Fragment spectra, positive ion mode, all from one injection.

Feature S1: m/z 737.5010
57.0703 3 C4H9+
67.0544 2 C5H7+
71.0858 7 C5H11+
81.0699 3 C6H9+
85.1013 5 C6H13+
87.0440 10 C4H7O2+
89.0596 25 C4H9O2+
91.0542 2 C7H7+
93.0698 3 C7H9+
95.0853 2 C7H11+
105.0698 2 C8H9+
107.0855 3 C8H11+
119.0853 3 C9H11+
121.0647 4 C8H9O+
131.0700 2 C6H11O3+
133.0858 14 C6H13O3+
133.1007 2 C10H13+
147.0801 2 C10H11O+
177.1116 3 C8H17O4+
304.2630 3
497.2885 2
737.5015 100 C36H74NaO13+ precursor
Annotation: C36H74NaO13+; most likely C36H74O13 as [M+Na]+. No structure assigned. Another ion of the same compound would help confirm this. Elutes at 414 s.

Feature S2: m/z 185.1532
55.0547 33 C4H7+
57.0703 23 C4H9+
67.0545 12 C5H7+
69.0701 86 C5H9+
71.0493 9 C4H7O+
71.0857 15 C5H11+
79.0543 7 C6H7+
81.0699 28 C6H9+
83.0855 86 C6H11+
93.0698 41 C7H9+ (loss of C4H12O2)
95.0854 20 C7H11+ (loss of C4H10O2)
97.0647 28 C6H9O+ (loss of C5H12O)
97.1010 23 C7H13+ (loss of C4H8O2)
107.0854 41 C8H11+ (loss of C3H10O2)
109.1010 19 C8H13+ (loss of C3H8O2)
111.0803 25 C7H11O+ (loss of C4H10O)
121.1011 28
123.1166 7 C9H15+ (loss of C2H6O2)
125.0960 9 C8H13O+ (loss of C3H8O)
126.0547 10
149.1324 100 C11H17+ (loss of 2 H2O)
167.1429 33 C11H19O+ (loss of H2O)
Annotation: Likely delta-Undecalactone, CCCCCCC1CCCC(=O)O1 or a close isomer (C11H20O2, [M+H]+). Elutes at 413 s.
Candidates, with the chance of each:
  delta-Undecalactone, CCCCCCC1CCCC(=O)O1 as [M+H]+: 31%
  11-hydroxyundecanoic acid, O=C(O)CCCCCCCCCCO as [M+H-H2O]+: 6%
  CCCCCCC1(C)CCC(=O)O1 as [M+H]+: 4%
  not listed: 59%

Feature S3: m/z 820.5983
57.0703 25 C4H9+
69.0701 3
71.0857 23 C5H11+
73.0650 10 C4H9O+
85.1012 17 C6H13+
87.0440 14 C4H7O2+
89.0596 100 C4H9O2+
97.1011 3
99.1166 3
107.0701 2
111.1168 3
117.0908 10 C6H13O2+
131.0701 4
133.0857 45 C6H13O3+
175.0963 2
177.1120 12 C8H17O4+
257.2471 3
447.3465 4
Annotation: C40H86NO15+; most likely C40H82O15 as [M+NH4]+. No structure assigned. Elutes at 413 s.
Candidates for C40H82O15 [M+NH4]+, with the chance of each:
  CCCCCCCCCCCCOCCOCCOCCOCCOCCOCCOCCOCCOCCOCCOCCOCCOCCOCCO: 42%
  not listed: 58%

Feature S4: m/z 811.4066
67.0545 72 C5H7+
79.0543 76 C6H7+
81.0699 92 C6H9+
89.0596 47 C4H9O2+
91.0541 84 C7H7+
93.0698 100 C7H9+
95.0854 99 C7H11+
105.0698 71 C8H9+
107.0854 61 C8H11+
117.0697 53 C9H9+
119.0854 83 C9H11+
121.1010 58
131.0854 72 C10H11+
133.1010 60 C10H13+
145.1010 64 C11H13+
147.1167 51 C11H15+
157.1011 38 C12H13+
159.1167 45 C12H15+
171.1166 37 C13H15+
173.1324 44 C13H17+
511.3018 41 C29H44NaO6+
811.4078 35 C39H64NaO16+ precursor
Annotation: C39H64NaO16+; most likely C39H64O16 as [M+Na]+. No structure assigned. Another ion of the same compound would help confirm this. Elutes at 413 s.

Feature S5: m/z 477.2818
57.0703 2 C4H9+
69.0700 1
71.0858 1
76.0395 2
81.0699 2 C6H9+
89.0596 6
95.0854 2 C7H11+
98.9840 4
109.1011 2 C8H13+
111.0414 1
123.1167 1
133.0857 3
135.1169 1
137.0960 1
141.0158 1
165.0909 36 C10H13O2+
166.0943 6
324.2523 2
325.2561 1
351.1409 2 C16H24NaO7+
419.2758 3 C23H40NaO5+ (loss of C2H2O2)
477.2814 100 C25H42NaO7+ precursor
Annotation: Best ion formula, uncertain: C25H42NaO7+. This scan alone may not settle the call. Elutes at 409 s.

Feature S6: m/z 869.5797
57.0703 14 C4H9+
67.0545 11 C5H7+
71.0857 23 C5H11+
73.0286 9 C3H5O2+
79.0544 10 C6H7+
81.0700 12 C6H9+
85.1012 15 C6H13+
87.0441 38 C4H7O2+
89.0597 100 C4H9O2+
91.0542 13 C7H7+
93.0698 12 C7H9+
95.0854 13 C7H11+
105.0698 10 C8H9+
107.0856 9 C8H11+
119.0855 11 C9H11+
121.0647 9 C8H9O+
131.0703 10 C6H11O3+
133.0858 56 C6H13O3+
133.1005 9 C10H13+
147.0804 8 C10H11O+
177.1121 15 C8H17O4+
869.5806 58 C44H85O16+ precursor
Annotation: Best ion formula, uncertain: C44H85O16+. Another ion of the same compound would help confirm this. Elutes at 411 s.

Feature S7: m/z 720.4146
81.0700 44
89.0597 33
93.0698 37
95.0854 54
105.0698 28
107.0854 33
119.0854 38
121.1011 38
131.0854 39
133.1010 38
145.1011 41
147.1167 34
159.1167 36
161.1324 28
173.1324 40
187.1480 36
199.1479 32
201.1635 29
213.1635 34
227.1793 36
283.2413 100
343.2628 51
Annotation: Candidate ion formulas, none certain: C35H62NO14+ (score 0.54, explains 100%). If right, neutral C35H58O14, [M+NH4]+. Assuming C35H62NO14+: main product ions: 343.2628 C23H35O2+, 283.2413 C21H31+, 227.1793 C17H23+, 213.1635 C16H21+, 201.1635 C15H21+, 199.1479 C15H19+, 187.1480 C14H19+, 173.1324 C13H17+, 161.1324 C12H17+, 159.1167 C12H15+, 147.1167 C11H15+, 145.1011 C11H13+, 133.1010 C10H13+, 131.0854 C10H11+, 119.0854 C9H11+, 107.0854 C8H11+, 105.0698 C8H9+, 95.0854 C7H11+, 93.0698 C7H9+, 89.0597 C4H9O2+, 81.0700 C6H9+. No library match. Elutes at 411 s.

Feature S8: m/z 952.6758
57.0703 25 C4H9+
69.0701 3
71.0857 21 C5H11+
73.0286 2
73.0650 11 C4H9O+
85.1012 16 C6H13+
87.0441 18 C4H7O2+
89.0597 100 C4H9O2+
93.0698 2
97.1011 4
99.1167 3
107.0703 2
111.1168 3
117.0909 10 C6H13O2+
131.0703 4
133.0858 44 C6H13O3+
175.0967 2
177.1120 12 C8H17O4+
257.2473 2
447.3470 5 C28H47O4+
Annotation: [M+NH4]+ of C46H94O18; a weak lead is CCCCCCCCCCCCOCCOCCOCCOCCOCCOCCOCCOCCOCCOCCOCCOCCOCCOCCOCCOCCOCCO or something close to it. Elutes at 411 s.
Candidates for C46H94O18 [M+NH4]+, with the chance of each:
  CCCCCCCCCCCCOCCOCCOCCOCCOCCOCCOCCOCCOCCOCCOCCOCCOCCOCCOCCOCCOCCO: 53%
  not listed: 47%

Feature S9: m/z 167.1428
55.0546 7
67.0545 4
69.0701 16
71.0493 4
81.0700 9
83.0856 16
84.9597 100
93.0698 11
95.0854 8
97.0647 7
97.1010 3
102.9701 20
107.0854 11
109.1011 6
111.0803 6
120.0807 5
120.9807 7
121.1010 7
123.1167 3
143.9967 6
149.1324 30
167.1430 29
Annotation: Ion formula C11H19O+; adduct and structure open. Much of the strong signal is not assigned to this ion. Elutes at 413 s.

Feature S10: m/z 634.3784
67.0545 20 C5H7+
81.0699 29 C6H9+
89.0596 23 C4H9O2+
93.0697 27 C7H9+
95.0854 32 C7H11+
105.0697 22 C8H9+
107.0854 20 C8H11+
117.0697 19 C9H9+
119.0854 29 C9H11+
121.1010 24
131.0853 29 C10H11+
133.1009 29 C10H13+
135.1166 20 C10H15+
145.1010 28 C11H13+
147.1166 29 C11H15+
159.1167 31 C12H15+
173.1323 34 C13H17+
175.1479 22 C13H19+
187.1478 26 C14H19+
201.1634 27 C15H21+
257.2259 100 C19H29+
317.2468 33 C21H33O2+
Annotation: Best ion formula, uncertain: C31H56NO12+. The call may need more than this one scan. Elutes at 414 s.

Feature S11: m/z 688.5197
57.0703 25 C4H9+
69.0701 2
71.0858 23 C5H11+
73.0650 9 C4H9O+
85.1012 17 C6H13+
87.0440 9 C4H7O2+
89.0596 100 C4H9O2+
97.1011 3
99.1167 3
111.1167 3
117.0909 7 C6H13O2+
131.0702 3
133.0858 46 C6H13O3+
177.1120 12 C8H17O4+
257.2473 4
301.2729 2
Annotation: [M+NH4]+ of C34H70O12; a weak lead is CCCCCCCCCCCCOCCOCCOCCOCCOCCOCCOCCOCCOCCOCCOCCO or something close to it. Elutes at 415 s.
Candidates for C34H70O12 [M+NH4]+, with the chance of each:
  CCCCCCCCCCCCOCCOCCOCCOCCOCCOCCOCCOCCOCCOCCOCCO: 57%
  not listed: 43%

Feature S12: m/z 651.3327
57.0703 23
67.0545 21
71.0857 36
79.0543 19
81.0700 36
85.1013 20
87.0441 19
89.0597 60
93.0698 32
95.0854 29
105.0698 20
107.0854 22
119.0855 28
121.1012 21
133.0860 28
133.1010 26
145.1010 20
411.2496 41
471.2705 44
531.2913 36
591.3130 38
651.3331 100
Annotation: Mass differences fit C2H4O2 to 591.3130, C6H12O6 to 471.2705. Fragments with one fitting formula: 145.1010 C11H13+, 133.1010 C10H13+, 133.0860 C6H13O3+, 119.0855 C9H11+, 107.0854 C8H11+, 105.0698 C8H9+, 95.0854 C7H11+, 93.0698 C7H9+, 89.0597 C4H9O2+, 87.0441 C4H7O2+, 85.1013 C6H13+, 81.0700 C6H9+, 79.0543 C6H7+, 71.0857 C5H11+, 67.0545 C5H7+, 57.0703 C4H9+. Commonly read as 133.0860 (polyethylene glycol unit), 89.0597 (polyethylene glycol unit), though other structures fit. Candidate ion formulas, none certain: C29H51N2O14+ (score 0.39, explains 100%). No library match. Elutes at 412 s.

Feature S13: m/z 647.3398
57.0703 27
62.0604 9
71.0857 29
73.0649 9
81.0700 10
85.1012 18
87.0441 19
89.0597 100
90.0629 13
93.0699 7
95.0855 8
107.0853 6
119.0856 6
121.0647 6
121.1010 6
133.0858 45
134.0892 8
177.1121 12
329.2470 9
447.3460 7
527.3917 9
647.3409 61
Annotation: Fragments with one fitting formula: 133.0858 C6H13O3+, 121.0647 C8H9O+, 119.0856 C9H11+, 107.0853 C8H11+, 95.0855 C7H11+, 93.0699 C7H9+, 89.0597 C4H9O2+, 87.0441 C4H7O2+, 85.1012 C6H13+, 81.0700 C6H9+, 73.0649 C4H9O+, 71.0857 C5H11+, 62.0604 C2H8NO+, 57.0703 C4H9+. Commonly read as 133.0858 (polyethylene glycol unit), 89.0597 (polyethylene glycol unit), though other structures fit. Candidate ion formulas, none certain: C35H51O11+ (score 0.25, explains 84%). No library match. Elutes at 415 s.

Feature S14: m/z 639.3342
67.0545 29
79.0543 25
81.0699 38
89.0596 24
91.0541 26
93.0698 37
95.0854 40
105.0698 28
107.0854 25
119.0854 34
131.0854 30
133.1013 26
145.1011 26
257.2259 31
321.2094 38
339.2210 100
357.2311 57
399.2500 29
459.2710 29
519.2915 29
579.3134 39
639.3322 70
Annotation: Mass differences fit C2H4O2 to 579.3134, C6H12O6 to 459.2710. Fragments with one fitting formula: 145.1011 C11H13+, 133.1013 C10H13+, 131.0854 C10H11+, 119.0854 C9H11+, 107.0854 C8H11+, 105.0698 C8H9+, 95.0854 C7H11+, 93.0698 C7H9+, 91.0541 C7H7+, 89.0596 C4H9O2+, 81.0699 C6H9+, 79.0543 C6H7+, 67.0545 C5H7+. Commonly read as 91.0541 (benzyl or tropylium), 89.0596 (polyethylene glycol unit), though other structures fit. No formula scored well. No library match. Elutes at 414 s.

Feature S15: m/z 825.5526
57.0703 7 C4H9+
67.0546 3 C5H7+
71.0858 13 C5H11+
73.0285 7 C3H5O2+
73.0648 4 C4H9O+
81.0700 4 C6H9+
85.1011 9 C6H13+
87.0440 21 C4H7O2+
89.0596 60 C4H9O2+
90.0632 4
91.0541 4 C7H7+
93.0700 5 C7H9+
115.0755 3 C6H11O2+
121.0646 6 C8H9O+
131.0703 5 C6H11O3+
133.0857 31 C6H13O3+
147.0809 4 C10H11O+
165.0913 4 C10H13O2+
177.1120 10 C8H17O4+
247.2051 4 C17H27O+
291.2316 4 C19H31O2+
825.5543 100 C40H82NaO15+ precursor
Annotation: C40H82NaO15+; most likely C40H82O15 as [M+Na]+. No structure assigned. Another ion of the same compound would help confirm this. Elutes at 412 s.

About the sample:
Species: Homo sapiens
Mass spectrometer: Q Exactive
Study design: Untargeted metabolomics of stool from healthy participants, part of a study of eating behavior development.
Run details: extract: ethanol-water (9:1); clinical group: healthy; method: C18 RP-UHPLC, Q Exactive, positive mode; material: stool
Study: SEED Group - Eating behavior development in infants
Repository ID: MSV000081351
